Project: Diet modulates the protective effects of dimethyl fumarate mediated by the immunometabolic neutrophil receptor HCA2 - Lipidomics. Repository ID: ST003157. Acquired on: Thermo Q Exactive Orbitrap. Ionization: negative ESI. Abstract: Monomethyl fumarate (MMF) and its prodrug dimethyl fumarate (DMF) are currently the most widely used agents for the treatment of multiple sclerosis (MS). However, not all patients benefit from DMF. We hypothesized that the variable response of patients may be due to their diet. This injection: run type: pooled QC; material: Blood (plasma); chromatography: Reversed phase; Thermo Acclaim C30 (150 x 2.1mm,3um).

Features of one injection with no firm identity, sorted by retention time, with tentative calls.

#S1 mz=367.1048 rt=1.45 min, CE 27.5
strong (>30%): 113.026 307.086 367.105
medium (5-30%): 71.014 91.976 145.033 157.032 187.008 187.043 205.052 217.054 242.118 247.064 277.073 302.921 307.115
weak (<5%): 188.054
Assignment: Mass differences fit C2H4O2 to 307.086, C6H10O5 to 205.052, C6H12O6 to 187.043. Ranked ion formulas (unconfirmed): C14H23O9S- (score 0.09, explains 87%).

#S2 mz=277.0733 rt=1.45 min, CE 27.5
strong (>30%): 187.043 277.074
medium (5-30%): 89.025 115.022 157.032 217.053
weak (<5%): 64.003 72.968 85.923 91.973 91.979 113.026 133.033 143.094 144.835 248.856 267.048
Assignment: Mass differences fit C2H4O2 to 217.053, C6H10O5 to 115.022.

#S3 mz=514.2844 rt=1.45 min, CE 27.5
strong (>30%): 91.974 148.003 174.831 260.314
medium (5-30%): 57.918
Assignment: Tentative composition C26H44NO7S-. Estimated probability 0.51.
Possible structures for C26H45NO7S [M-H]- (probability): Taurocholic acid, CC(CCC(=O)NCCS(=O)(=O)O)C1CCC2C3C(O)CC4CC(O)CCC4(C)C3CC(O)C12C (32%); none of these (68%)

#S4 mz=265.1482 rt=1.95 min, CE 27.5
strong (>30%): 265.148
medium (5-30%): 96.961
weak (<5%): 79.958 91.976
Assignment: Likely formula C12H26O4S ([M-H]-, ion C12H25O4S-). Likely class: Organic sulfuric acids and derivatives. Estimated probability 0.82.
Possible structures for C12H26O4S [M-H]- (probability): dodecan-5-yl hydrogen sulfate, CCCCCCCC(CCCC)OS(=O)(=O)O (11%); Dodecyl sulfate, CCCCCCCCCCCCOS(=O)(=O)O (8%); dodecan-6-yl hydrogen sulfate, CCCCCCC(CCCCC)OS(=O)(=O)O (7%); dodecan-4-yl hydrogen sulfate, CCCCCCCCC(CCC)OS(=O)(=O)O (6%); 2-methylundecyl hydrogen sulfate, CCCCCCCCCC(C)COS(=O)(=O)O (5%); none of these (63%)
Peak formulas, by exact mass: 265.148 = precursor; 96.961 = HO4S-

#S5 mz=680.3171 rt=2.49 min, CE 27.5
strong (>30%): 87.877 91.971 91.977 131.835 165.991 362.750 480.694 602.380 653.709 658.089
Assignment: Tentative composition C32H52NNaO11P-. Another ion of the same compound would help confirm this. Much of the strong signal is not assigned to this ion.

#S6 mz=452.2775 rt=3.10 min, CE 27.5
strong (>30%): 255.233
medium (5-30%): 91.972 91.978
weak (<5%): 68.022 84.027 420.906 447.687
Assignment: Likely the lipid LPE 16:0 (C21H44NO7P, [M-H]-). Estimated probability 0.71.
Peak formulas, by exact mass: 255.233 = C16H31O2-

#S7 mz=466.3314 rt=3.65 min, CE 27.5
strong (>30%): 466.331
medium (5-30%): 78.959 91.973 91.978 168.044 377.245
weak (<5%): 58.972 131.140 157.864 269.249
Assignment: Tentative composition C23H49NO6P-. Another ion of the same compound would help confirm this. Estimated probability 0.80.
Peak formulas, by exact mass: 466.331 = precursor; 377.245 = C19H38O5P- (C4H11NO lost); 269.249 = C17H33O2-; 168.044 = C4H11NO4P-; 78.959 = O3P-

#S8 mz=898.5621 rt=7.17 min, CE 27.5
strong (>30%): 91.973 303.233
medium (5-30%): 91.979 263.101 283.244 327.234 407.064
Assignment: Likely the lipid PC 42:10 (C50H80NO8P, [M+HCOO]-). Estimated probability 0.88.
Peak formulas, by exact mass: 303.233 = C20H31O2-; 283.244 = C21H31-

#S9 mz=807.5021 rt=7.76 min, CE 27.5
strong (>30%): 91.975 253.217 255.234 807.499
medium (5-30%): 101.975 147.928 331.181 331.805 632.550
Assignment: Tentatively the lipid PI 32:1 (C41H77O13P, [M-H]-). A better scan would help confirm this. Estimated probability 0.68.
Peak formulas, by exact mass: 807.499 = precursor; 255.234 = C16H31O2-; 253.217 = C16H29O2-

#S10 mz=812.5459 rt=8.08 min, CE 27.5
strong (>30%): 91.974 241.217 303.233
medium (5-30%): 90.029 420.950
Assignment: Tentative composition C44H79NO10P-. Likely class: Glycerophospholipids. Estimated probability 0.90.
Peak formulas, by exact mass: 303.233 = C20H31O2-; 241.217 = C15H29O2-

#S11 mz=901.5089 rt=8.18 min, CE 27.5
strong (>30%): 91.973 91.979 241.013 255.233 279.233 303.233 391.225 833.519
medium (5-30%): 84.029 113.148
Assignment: Likely the lipid PI 34:2 (C43H79O13P, [M-H+HCOONa]-). Another ion of the same compound would help confirm this. Estimated probability 0.87.
Peak formulas, by exact mass: 255.233 = C16H31O2-

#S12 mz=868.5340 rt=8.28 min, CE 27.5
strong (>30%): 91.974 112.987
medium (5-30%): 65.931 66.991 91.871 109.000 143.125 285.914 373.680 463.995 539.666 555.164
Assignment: Tentative composition C44H80NNaO12P-. Another ion of the same compound would help confirm this.

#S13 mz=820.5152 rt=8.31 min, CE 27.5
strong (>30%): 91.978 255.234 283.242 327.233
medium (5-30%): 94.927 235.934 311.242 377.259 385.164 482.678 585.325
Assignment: Likely formula C45H76NO10P ([M-H]-, ion C45H75NO10P-). Estimated probability 0.72.
Peak formulas, by exact mass: 377.259 = C22H35NO4-•; 283.242 = C21H31-; 255.234 = C16H31O2-

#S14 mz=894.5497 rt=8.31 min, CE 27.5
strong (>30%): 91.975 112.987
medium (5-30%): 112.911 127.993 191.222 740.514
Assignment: Tentative composition C48H81NO12P-. Estimated probability 0.59.
Peak formulas, by exact mass: 112.987 = C4HO4-

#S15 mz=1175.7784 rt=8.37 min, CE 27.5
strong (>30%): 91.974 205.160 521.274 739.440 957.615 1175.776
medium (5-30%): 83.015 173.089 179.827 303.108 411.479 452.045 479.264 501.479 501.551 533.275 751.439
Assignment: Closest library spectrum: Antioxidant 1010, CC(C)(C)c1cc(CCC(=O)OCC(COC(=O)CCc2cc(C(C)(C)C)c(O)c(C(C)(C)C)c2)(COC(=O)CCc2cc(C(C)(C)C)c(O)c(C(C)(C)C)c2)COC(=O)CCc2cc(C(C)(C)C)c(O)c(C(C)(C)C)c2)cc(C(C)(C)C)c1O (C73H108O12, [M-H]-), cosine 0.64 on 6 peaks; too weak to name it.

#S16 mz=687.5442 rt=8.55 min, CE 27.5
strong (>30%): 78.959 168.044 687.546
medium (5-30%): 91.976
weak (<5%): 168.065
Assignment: Likely formula C38H77N2O6P ([M-H]-, ion C38H76N2O6P-). Estimated probability 0.77.
Possible structures for C38H77N2O6P [M-H]- (probability): CCCCCCCCCCCCCC=CC(O)C(COP(=O)(O)OCCN(C)C)NC(=O)CCCCCCCCCCCCCCC (21%); none of these (79%)
Peak formulas, by exact mass: 687.546 = precursor; 168.044 = C4H11NO4P-; 78.959 = O3P-

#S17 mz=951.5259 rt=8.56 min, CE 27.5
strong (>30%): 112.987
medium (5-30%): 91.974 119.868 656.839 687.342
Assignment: Tentatively the lipid PI 38:5 (C47H81O13P, [M-H+HCOONa]-). Another ion of the same compound would help confirm this. Estimated probability 0.66.
Peak formulas, by exact mass: 112.987 = C2H2NaO4-

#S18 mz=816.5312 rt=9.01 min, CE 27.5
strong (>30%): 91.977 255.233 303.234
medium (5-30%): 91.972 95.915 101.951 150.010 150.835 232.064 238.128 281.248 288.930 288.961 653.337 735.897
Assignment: Likely the lipid PC 36:4 (C44H80NO8P, [M+Cl]-). A better scan would help confirm this. Estimated probability 0.73.
Peak formulas, by exact mass: 303.234 = C20H31O2-; 281.248 = C18H33O2-; 255.233 = C16H31O2-; 232.064 = C12H10NO4-

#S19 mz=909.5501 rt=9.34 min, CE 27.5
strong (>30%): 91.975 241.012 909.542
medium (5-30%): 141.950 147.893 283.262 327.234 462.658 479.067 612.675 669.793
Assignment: Likely the lipid PI 40:6 (C49H83O13P, [M-H]-). Estimated probability 0.81.
Peak formulas, by exact mass: 241.012 = C6H10O8P-
